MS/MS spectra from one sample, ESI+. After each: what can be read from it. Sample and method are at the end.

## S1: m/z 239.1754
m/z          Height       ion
120.076      1
138.079      1
139.087      2            C7H11N2O+ (C6H12O lost)
151.087      8            C8H11N2O+ (C5H12O lost)
169.097      18           C8H13N2O2+ (C5H10 lost)
173.115      1
191.126      4
192.128      1
193.132      4
207.113      1
209.166      2            C12H21N2O+ (CH2O lost)
221.094      1
221.128      1
239.175      100          C13H23N2O2+ precursor
ID: Best ion formula, uncertain: C13H23N2O2+. RT 238 s.

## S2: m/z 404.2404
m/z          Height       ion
82.065       16           C5H8N+
84.081       9            C5H10N+
86.097       7            C5H12N+
141.102      7            C7H13N2O+
195.149      51           C11H19N2O+
197.165      6            C11H21N2O+
223.144      27           C12H19N2O2+ (C6H15NO5 lost)
225.160      24           C12H21N2O2+ (C6H13NO5 lost)
242.186      10           C12H24N3O2+ (C6H10O5 lost)
320.197      100          C17H26N3O3+ (CH8O4 lost)
332.197      7            C18H26N3O3+ (H8O4 lost)
350.208      22           C18H28N3O4+ (3 H2O lost)
368.218      16           C18H30N3O5+ (2 H2O lost)
386.229      17           C18H32N3O6+ (H2O lost)
404.238      21           C18H34N3O7+ precursor
ID: Likely formula C18H33N3O7 ([M+H]+, ion C18H34N3O7+). Class: Carboxylic acids and derivatives. RT 239 s.

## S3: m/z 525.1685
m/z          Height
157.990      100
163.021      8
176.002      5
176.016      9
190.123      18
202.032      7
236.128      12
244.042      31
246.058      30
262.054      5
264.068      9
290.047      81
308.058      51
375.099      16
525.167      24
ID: Tentative formulas, best first: C27H29N2O7S+ 0.21. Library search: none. RT 241 s.

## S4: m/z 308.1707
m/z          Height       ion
85.029       6            C4H5O2+
86.097       19           C5H12N+
97.028       6            C5H5O2+
102.055      10           C4H8NO2+
125.071      4
127.039      5            C6H7O3+ (C7H19NO4 lost)
143.058      4
146.118      23           C7H16NO2+ (C6H10O5 lost)
155.071      4            C8H11O3+ (C5H15NO4 lost)
158.118      4            C8H16NO2+ (C5H10O5 lost)
167.118      11
193.017      12
195.113      100
211.028      9
212.128      10           C11H18NO3+ (C2H8O4 lost)
224.129      12           C12H18NO3+ (CH8O4 lost)
230.139      13           C11H20NO4+ (C2H6O3 lost)
257.034      8
267.017      5
272.149      75           C13H22NO5+ (2 H2O lost)
285.075      10
290.160      59           C13H24NO6+ (H2O lost)
308.171      84           C13H26NO7+ precursor
ID: Likely formula C13H25NO7 ([M+H]+, ion C13H26NO7+). RT 243 s.

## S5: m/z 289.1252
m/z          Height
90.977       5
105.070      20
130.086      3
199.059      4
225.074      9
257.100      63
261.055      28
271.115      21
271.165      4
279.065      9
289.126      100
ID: Losses from the precursor: H2O to 271.115, CH4O to 257.100. Small ions: 105.070 C8H9+. No formula scored well. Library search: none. RT 243 s.

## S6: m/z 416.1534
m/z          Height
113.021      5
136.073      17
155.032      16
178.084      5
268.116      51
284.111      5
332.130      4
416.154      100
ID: Tentative formulas, best first: C16H27NNaO10+ 0.46. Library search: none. RT 244 s.

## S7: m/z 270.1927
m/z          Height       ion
98.060       6            C5H8NO+ (C7H16N4O lost)
183.149      22           C10H19N2O+ (C2H5N3O lost)
211.144      83           C11H19N2O2+ (CH5N3 lost)
253.166      14           C12H21N4O2+ (NH3 lost)
270.192      100          C12H24N5O2+ precursor
ID: [M+H]+ of C12H23N5O2; a weak lead is cyclo(L-Leu-Arg), CC(C)CC1NC(=O)C(CCCNC(=N)N)NC1=O or something close to it. Class: Carboxylic acids and derivatives. RT 247 s.
Possible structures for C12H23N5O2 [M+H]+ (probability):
- cyclo(L-Leu-Arg), CC(C)CC1NC(=O)C(CCCNC(=N)N)NC1=O 36%
- CCC(C)C1NC(=O)C(CCCNC(=N)N)NC1=O (in silico) 8%
- other 56%

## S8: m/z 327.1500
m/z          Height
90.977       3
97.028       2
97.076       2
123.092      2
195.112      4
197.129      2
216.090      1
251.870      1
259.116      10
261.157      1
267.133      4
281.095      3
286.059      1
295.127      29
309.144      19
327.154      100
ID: Small ions: 123.092 C7H11N2+, 97.076 C5H9N2+. No formula scored well. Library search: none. RT 252 s.

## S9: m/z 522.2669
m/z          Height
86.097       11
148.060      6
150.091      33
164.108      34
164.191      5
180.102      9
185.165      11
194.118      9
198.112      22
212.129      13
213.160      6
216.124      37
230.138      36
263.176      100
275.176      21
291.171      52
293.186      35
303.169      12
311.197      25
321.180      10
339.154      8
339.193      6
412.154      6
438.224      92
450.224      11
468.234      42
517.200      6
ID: Losses from the precursor: 3 H2O to 468.234. Small ions: 164.108 C10H14NO+, 86.097 C5H12N+. No formula scored well. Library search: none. RT 253 s.

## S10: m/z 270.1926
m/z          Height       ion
98.060       5            C5H8NO+ (C7H16N4O lost)
183.149      21           C10H19N2O+ (C2H5N3O lost)
211.144      74           C11H19N2O2+ (CH5N3 lost)
253.166      14           C12H21N4O2+ (NH3 lost)
270.192      100          C12H24N5O2+ precursor
ID: [M+H]+ of C12H23N5O2; a weak lead is cyclo(L-Leu-Arg), CC(C)CC1NC(=O)C(CCCNC(=N)N)NC1=O or something close to it. Class: Carboxylic acids and derivatives. RT 258 s.
Possible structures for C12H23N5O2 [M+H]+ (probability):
- cyclo(L-Leu-Arg), CC(C)CC1NC(=O)C(CCCNC(=N)N)NC1=O 36%
- CCC(C)C1NC(=O)C(CCCNC(=N)N)NC1=O (in silico) 8%
- other 56%

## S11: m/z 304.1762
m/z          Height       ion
98.060       11           C5H8NO+
120.081      6            C8H10N+ (C7H12N4O2 lost)
158.060      5            C10H8NO+ (C5H14N4O lost)
159.068      4
200.107      6            C13H14NO+ (C2H8N4O lost)
217.134      26           C13H17N2O+ (C2H5N3O lost)
244.145      7            C14H18N3O+ (CH4N2O lost)
245.129      98           C14H17N2O2+ (CH5N3 lost)
259.141      5
287.150      17           C15H19N4O2+ (NH3 lost)
304.176      100          C15H22N5O2+ precursor
ID: Likely N=C(N)NCCCC1NC(=O)C(Cc2ccccc2)NC1=O or a close isomer (C15H21N5O2, [M+H]+). Class: Carboxylic acids and derivatives. RT 265 s.
Possible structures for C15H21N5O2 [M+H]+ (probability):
- N=C(N)NCCCC1NC(=O)C(Cc2ccccc2)NC1=O 73%
- other 27%

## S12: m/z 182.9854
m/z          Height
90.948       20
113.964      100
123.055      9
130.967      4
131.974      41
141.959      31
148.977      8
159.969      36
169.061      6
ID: Reads as iron adduct ion (FeC5H7N2O2+). RT 266 s.

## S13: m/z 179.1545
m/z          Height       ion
109.076      47           C6H9N2+ (C5H10 lost)
123.092      4            C7H11N2+ (C4H8 lost)
179.154      100          C11H19N2+ precursor
ID: Likely formula C11H18N2 ([M+H]+, ion C11H19N2+). RT 270 s.

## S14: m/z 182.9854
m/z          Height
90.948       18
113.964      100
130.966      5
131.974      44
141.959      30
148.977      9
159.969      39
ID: Reads as iron adduct ion (FeC5H7N2O2+). RT 272 s.

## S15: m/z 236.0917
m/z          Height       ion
119.073      14           C8H9N+•
146.060      8            C9H8NO+ (C3H6O3 lost)
148.039      12           C8H6NO2+ (C4H8O2 lost)
150.055      7            C8H8NO2+ (C4H6O2 lost)
159.065      42           C7H11O4+ (C5H3N lost)
162.056      5            C9H8NO2+ (C3H6O2 lost)
172.076      53           C11H10NO+ (CH2O2 + H2O lost)
172.112      11
174.055      16           C10H8NO2+ (C2H6O2 lost)
182.060      7            C12H8NO+ (3 H2O lost)
188.070      5            C11H10NO2+ (CH4O2 lost)
190.086      21           C11H12NO2+ (CH2O2 lost)
190.123      100
200.071      44           C12H10NO2+ (2 H2O lost)
218.081      50           C12H12NO3+ (H2O lost)
236.092      87           C12H14NO4+ precursor
ID: Likely formula C12H13NO4 ([M+H]+, ion C12H14NO4+). RT 274 s.

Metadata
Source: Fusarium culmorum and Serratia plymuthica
MS platform: Q-Exactive
Preparation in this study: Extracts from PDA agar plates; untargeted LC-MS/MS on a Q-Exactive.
Sample: treatment: co-culture interaction zone; medium: PDA agar
Study: Fusarium - Serratia Interaction
Repository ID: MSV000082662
